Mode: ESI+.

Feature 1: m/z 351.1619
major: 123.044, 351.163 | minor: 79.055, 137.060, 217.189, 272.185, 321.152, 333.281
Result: Mass differences fit CH2O to 321.152. Small ions: 123.044 C7H7O2+, 79.055 C6H7+. Formula candidates: C19H27O4S+ (score 0.26, explains 69%). It comes off at 410 s.

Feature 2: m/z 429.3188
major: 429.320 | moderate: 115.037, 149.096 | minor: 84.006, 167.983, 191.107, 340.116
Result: Composition C22H46NaO6+; not identified further. This scan alone may not settle the call. It comes off at 409 s.
Assigned peaks: 115.037 C3H8NaO3+; 149.096 C10H13O+; 429.320 precursor

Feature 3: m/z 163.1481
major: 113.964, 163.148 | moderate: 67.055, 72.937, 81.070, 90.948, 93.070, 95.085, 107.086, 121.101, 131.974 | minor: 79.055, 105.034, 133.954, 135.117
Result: Composition C12H19+; not identified further. This scan alone may not settle the call. It comes off at 410 s.

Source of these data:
Source: Mus musculus
Instrument: Q Exactive
Preparation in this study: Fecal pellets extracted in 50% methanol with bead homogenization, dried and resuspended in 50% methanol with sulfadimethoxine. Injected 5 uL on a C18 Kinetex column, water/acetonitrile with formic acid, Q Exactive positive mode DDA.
Sample: setting: normal light:dark cycle; material: feces; method: C18 reverse phase, positive mode, Q Exactive; treatment: heat-killed Mycobacterium vaccae immunization (vs vehicle); strain: C57BL/6N; latitude and longitude as deposited: 40.10 N, 107.25 W; time: day 62; social defeat: SHC
Title: ONR Primary - Stool
Tags: GNPS, stool, sleep, metabolomics
Repository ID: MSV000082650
